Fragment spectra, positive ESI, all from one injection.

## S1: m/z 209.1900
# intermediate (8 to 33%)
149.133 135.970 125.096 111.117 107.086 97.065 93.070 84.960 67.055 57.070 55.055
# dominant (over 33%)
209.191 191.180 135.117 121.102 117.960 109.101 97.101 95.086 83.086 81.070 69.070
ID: Likely formula C14H26O2 ([M+H-H2O]+, ion C14H25O+). Class: Fatty Acyls. Observed at 417 s.
Peaks:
- 55.055: C4H7+ loss of C10H18O
- 57.070: C4H9+ loss of C10H16O
- 67.055: C5H7+ loss of C9H18O
- 69.070: C5H9+ loss of C9H16O
- 81.070: C6H9+ loss of C8H16O
- 83.086: C6H11+ loss of C8H14O
- 93.070: C7H9+ loss of C7H16O
- 95.086: C7H11+ loss of C7H14O
- 97.065: C6H9O+ loss of C8H16
- 97.101: C7H13+ loss of C7H12O
- 107.086: C8H11+ loss of C6H14O
- 109.101: C8H13+ loss of C6H12O
- 111.117: C8H15+ loss of C6H10O
- 121.102: C9H13+ loss of C5H12O
- 125.096: C8H13O+ loss of C6H12
- 135.117: C10H15+ loss of C4H10O
- 149.133: C11H17+ loss of C3H8O
- 191.180: C14H23+ loss of H2O
- 209.191: C14H25O+ (precursor)

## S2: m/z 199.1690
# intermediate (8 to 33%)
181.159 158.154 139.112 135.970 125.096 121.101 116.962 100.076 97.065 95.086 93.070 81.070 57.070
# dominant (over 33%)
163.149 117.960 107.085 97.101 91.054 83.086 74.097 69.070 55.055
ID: Composition C12H23O2+; not identified further. Observed at 417 s.
Structure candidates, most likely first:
- 5-Dodecanolide, CCCCCCCC1CCCC(=O)O1 as [M+H]+ (30%)
- 3-hydroxylauric acid, CCCCCCCCCC(O)CC(=O)O as [M+H-H2O]+ (3%)
- something else (67%)
Peaks:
- 55.055: C4H7+ loss of C8H16O2
- 57.070: C4H9+ loss of C8H14O2
- 69.070: C5H9+ loss of C7H14O2
- 81.070: C6H9+ loss of C6H14O2
- 83.086: C6H11+ loss of C6H12O2
- 91.054: C7H7+ loss of C5H16O2
- 93.070: C7H9+ loss of C5H14O2
- 95.086: C7H11+ loss of C5H12O2
- 97.065: C6H9O+ loss of C6H14O
- 97.101: C7H13+ loss of C5H10O2
- 107.085: C8H11+ loss of C4H12O2
- 121.101: C9H13+ loss of C3H10O2
- 125.096: C8H13O+ loss of C4H10O
- 139.112: C9H15O+ loss of C3H8O
- 163.149: C12H19+ loss of 2 H2O
- 181.159: C12H21O+ loss of H2O

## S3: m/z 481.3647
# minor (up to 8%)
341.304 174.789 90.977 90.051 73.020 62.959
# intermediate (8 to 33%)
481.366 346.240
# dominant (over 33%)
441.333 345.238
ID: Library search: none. Formula candidates: C27H49N2O5+, score 0.13. Observed at 415 s.

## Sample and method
Organism: Rattus norvegicus
Instrument: Q Exactive
Preparation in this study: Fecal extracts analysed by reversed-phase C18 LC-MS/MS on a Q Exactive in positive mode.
Setting: chronic disruption of rhythms
Material: feces
Treatment: control diet
Study: ONR Primary - Rat - fecal
Tags: ONR, Stool, metabolomics, sleep, GNPS
